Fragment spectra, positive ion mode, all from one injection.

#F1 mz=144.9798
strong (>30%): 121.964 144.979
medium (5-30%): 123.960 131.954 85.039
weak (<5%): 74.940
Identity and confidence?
Likely inorganic or metal-containing ion. A better scan would help confirm this. (p = 0.60). tR 604 s.

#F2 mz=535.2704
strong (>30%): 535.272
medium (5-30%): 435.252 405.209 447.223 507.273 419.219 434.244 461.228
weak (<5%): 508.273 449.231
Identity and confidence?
Mass differences fit CO to 507.273. tR 615 s.

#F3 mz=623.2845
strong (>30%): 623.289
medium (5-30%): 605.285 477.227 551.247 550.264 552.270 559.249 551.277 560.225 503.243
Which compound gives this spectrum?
Tentative composition C36H39N4O6+. A better scan would help confirm this. (p = 0.79). tR 606 s.
Peak assignments: 477.227 C30H29N4O2+; 550.264 C34H36N3O4+ loss of C2H3NO2; 551.247 C36H31N4O2+ loss of H8O4; 552.270 C35H38NO5+ loss of CHN3O; 559.249 C31H35N4O6+ loss of C5H4; 623.289 C36H39N4O6+ (precursor)
Candidates for C36H38N4O6 [M+H]+, with the chance of each: COC(=O)CCC1=C(C)c2cc3[nH]c(cc4[nH]c(cc5nc(cc1n2)C(CCC(=O)OC)=C5C)c(C1CO1)c4C)c(C1CO1)c3C 0.09; COC(=O)CCc1c(C)c2cc3nc(cc4nc(cc5[nH]c(cc1[nH]2)c(CCC(=O)OC)c5C)C(CC=O)=C4C)C(CC=O)=C3C 0.08; not listed 0.83

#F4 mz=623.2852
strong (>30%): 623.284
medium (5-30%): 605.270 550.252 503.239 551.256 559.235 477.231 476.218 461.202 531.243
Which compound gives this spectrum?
Tentative composition C36H39N4O6+. A better scan would help confirm this. (p = 0.79). tR 605 s.
Peak assignments: 461.202 C34H25N2+; 531.243 C31H35N2O6+ loss of C5H4N2; 551.256 C34H35N2O5+ loss of C2H4N2O; 559.235 C34H31N4O4+ loss of C2H8O2; 605.270 C36H37N4O5+ loss of H2O; 623.284 C36H39N4O6+ (precursor)
Candidates for C36H38N4O6 [M+H]+, with the chance of each: COC(=O)CCC1=C(C)c2cc3[nH]c(cc4[nH]c(cc5nc(cc1n2)C(CCC(=O)OC)=C5C)c(C1CO1)c4C)c(C1CO1)c3C 0.09; COC(=O)CCc1c(C)c2cc3nc(cc4nc(cc5[nH]c(cc1[nH]2)c(CCC(=O)OC)c5C)C(CC=O)=C4C)C(CC=O)=C3C 0.08; not listed 0.83

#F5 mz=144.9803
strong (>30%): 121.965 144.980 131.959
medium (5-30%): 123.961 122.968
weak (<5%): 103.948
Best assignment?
Tentative composition C2H7ClO3P+. A better scan would help confirm this. Much of the strong signal is not assigned to this ion. tR 633 s.

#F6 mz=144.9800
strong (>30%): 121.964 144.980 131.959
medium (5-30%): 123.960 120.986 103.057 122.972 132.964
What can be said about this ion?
Likely inorganic or metal-containing ion. A better scan would help confirm this. (p = 0.61). tR 631 s.

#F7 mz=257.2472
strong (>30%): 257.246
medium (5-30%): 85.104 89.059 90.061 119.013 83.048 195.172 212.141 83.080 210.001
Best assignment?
Tentative composition C16H33O2+. tR 606 s.

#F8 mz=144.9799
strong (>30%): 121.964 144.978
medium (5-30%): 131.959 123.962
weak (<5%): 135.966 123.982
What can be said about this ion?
Likely inorganic or metal-containing ion. A better scan would help confirm this. (p = 0.58). tR 637 s.

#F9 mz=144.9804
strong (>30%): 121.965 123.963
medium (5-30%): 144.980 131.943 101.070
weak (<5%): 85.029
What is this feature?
Tentative composition C2H7ClO3P+. A better scan would help confirm this. Much of the strong signal is not assigned to this ion. tR 603 s.

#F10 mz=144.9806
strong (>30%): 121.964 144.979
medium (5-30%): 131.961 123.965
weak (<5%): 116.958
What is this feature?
Tentative composition C2H7ClO3P+. A better scan would help confirm this. Much of the strong signal is not assigned to this ion. tR 631 s.

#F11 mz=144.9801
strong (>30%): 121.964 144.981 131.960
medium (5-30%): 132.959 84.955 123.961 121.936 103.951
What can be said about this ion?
Likely inorganic or metal-containing ion. A better scan would help confirm this. (p = 0.61). tR 624 s.

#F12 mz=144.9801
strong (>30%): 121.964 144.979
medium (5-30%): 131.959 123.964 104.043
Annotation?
Likely inorganic or metal-containing ion. A better scan would help confirm this. (p = 0.63). tR 626 s.

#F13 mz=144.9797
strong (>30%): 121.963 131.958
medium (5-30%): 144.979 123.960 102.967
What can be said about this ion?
Likely inorganic or metal-containing ion. A better scan would help confirm this. (p = 0.64). tR 617 s.

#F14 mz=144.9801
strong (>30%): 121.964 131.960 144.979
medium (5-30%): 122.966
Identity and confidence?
Tentative composition C2H7ClO3P+. A better scan would help confirm this. Much of the strong signal is not assigned to this ion. tR 625 s.

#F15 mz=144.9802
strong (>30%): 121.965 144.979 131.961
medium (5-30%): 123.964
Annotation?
Tentative composition C2H7ClO3P+. A better scan would help confirm this. Much of the strong signal is not assigned to this ion. tR 625 s.

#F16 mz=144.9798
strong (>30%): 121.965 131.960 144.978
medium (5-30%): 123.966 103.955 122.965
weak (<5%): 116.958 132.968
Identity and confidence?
Likely inorganic or metal-containing ion. A better scan would help confirm this. (p = 0.68). tR 624 s.

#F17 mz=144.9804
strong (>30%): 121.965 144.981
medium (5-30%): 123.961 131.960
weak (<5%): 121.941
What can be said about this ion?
Likely inorganic or metal-containing ion. (p = 0.80). tR 632 s.

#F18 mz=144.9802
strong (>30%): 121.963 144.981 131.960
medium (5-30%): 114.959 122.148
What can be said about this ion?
Tentative composition C2H7ClO3P+. A better scan would help confirm this. Much of the strong signal is not assigned to this ion. tR 622 s.

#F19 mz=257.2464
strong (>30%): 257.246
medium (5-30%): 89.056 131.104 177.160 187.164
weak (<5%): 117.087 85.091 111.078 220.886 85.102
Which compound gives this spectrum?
Likely formula C16H32O2 ([M+H]+, ion C16H33O2+). tR 608 s.

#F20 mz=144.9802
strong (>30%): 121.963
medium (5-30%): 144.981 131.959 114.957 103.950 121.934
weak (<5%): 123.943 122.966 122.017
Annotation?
Tentative composition C2H7ClO3P+. A better scan would help confirm this. Much of the strong signal is not assigned to this ion. tR 605 s.

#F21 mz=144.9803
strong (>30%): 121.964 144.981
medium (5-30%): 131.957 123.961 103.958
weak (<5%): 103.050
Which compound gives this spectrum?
Tentative composition C2H7ClO3P+. A better scan would help confirm this. Much of the strong signal is not assigned to this ion. tR 635 s.

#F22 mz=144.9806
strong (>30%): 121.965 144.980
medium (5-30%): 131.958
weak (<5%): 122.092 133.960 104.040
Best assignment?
Tentative composition C2H7ClO3P+. A better scan would help confirm this. Much of the strong signal is not assigned to this ion. tR 634 s.

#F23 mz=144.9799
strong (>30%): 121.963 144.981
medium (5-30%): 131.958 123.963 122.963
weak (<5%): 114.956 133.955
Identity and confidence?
Likely inorganic or metal-containing ion. A better scan would help confirm this. (p = 0.57). tR 628 s.

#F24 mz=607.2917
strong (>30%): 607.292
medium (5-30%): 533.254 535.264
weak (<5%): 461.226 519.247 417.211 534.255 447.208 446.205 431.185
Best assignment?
Tentative composition C36H39N4O5+. (p = 0.53). tR 616 s.
Peak assignments: 417.211 C21H29N4O5+; 446.205 C26H28N3O4+; 533.254 C33H33N4O3+ loss of C3H6O2; 535.264 C33H35N4O3+ loss of C3H4O2; 607.292 C36H39N4O5+ (precursor)
Candidates for C36H38N4O5 [M+H]+, with the chance of each: C=CC1=C(C)C2=NC1=CC1=NC(=CC3=NC(=Cc4[nH]c(c(=C(C)O)c4C)=C2)C(C)=C3CCC(=O)OC)C(CCC(=O)OC)=C1C 0.07; C=CC1=C(C)C2=NC1=CC1=C(O)C(C)(C=C)C(=CC3=NC(=CC4=NC(=C2)C(C)=C4CCC(=O)OC)C(CCC(=O)OC)=C3C)N1 0.06; C=CC1=C(C)C2=NC1=Cc1[nH]c(c(=C(C)O)c1C)=CC1=NC(=CC3=NC(=C2)C(C)=C3CCC(=O)OC)C(CCC(=O)OC)=C1C 0.06; not listed 0.81

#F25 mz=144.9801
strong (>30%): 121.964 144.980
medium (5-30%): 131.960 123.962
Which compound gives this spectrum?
Tentative composition C2H7ClO3P+. A better scan would help confirm this. Much of the strong signal is not assigned to this ion. tR 626 s.

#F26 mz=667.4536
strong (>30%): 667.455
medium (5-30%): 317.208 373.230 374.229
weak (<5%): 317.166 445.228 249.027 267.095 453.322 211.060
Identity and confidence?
No confident match or formula. tR 616 s.

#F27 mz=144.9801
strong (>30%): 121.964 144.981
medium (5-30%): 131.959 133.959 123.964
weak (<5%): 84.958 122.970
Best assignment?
Likely inorganic or metal-containing ion. (p = 0.80). tR 630 s.

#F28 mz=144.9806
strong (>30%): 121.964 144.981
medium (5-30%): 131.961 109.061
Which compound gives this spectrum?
Tentative composition C2H7ClO3P+. A better scan would help confirm this. Much of the strong signal is not assigned to this ion. tR 628 s.

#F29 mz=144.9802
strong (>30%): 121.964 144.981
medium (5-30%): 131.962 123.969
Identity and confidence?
Tentative composition C2H7ClO3P+. A better scan would help confirm this. Much of the strong signal is not assigned to this ion. tR 629 s.

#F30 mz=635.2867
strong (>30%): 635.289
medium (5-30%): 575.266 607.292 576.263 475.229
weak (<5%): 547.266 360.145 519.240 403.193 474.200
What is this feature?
Mass differences fit CO to 607.292, C2H4O2 to 575.266. tR 630 s.

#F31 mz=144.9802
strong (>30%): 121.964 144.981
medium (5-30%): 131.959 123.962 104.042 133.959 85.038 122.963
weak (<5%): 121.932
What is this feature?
Tentative composition C2H7ClO3P+. A better scan would help confirm this. Much of the strong signal is not assigned to this ion. tR 635 s.

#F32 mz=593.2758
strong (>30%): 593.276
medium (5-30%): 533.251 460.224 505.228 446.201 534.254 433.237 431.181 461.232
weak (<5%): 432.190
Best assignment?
Tentative composition C35H37N4O5+. (p = 0.77). tR 614 s.
Peak assignments: 432.190 C25H26N3O4+; 461.232 C30H29N4O+; 533.251 C33H33N4O3+ loss of C2H4O2; 593.276 C35H37N4O5+ (precursor)

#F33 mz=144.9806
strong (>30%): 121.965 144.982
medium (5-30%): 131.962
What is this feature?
Tentative composition C2H7ClO3P+. A better scan would help confirm this. Much of the strong signal is not assigned to this ion. tR 634 s.

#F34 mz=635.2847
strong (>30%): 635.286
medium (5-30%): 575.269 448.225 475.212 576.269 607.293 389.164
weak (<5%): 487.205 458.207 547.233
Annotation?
Unknown. tR 631 s.

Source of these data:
Source: Citrus sinensis
Mass spectrometer: maXis 4G
Strain: Valencia orange
Extract: ethanol
Material: leaf
Study: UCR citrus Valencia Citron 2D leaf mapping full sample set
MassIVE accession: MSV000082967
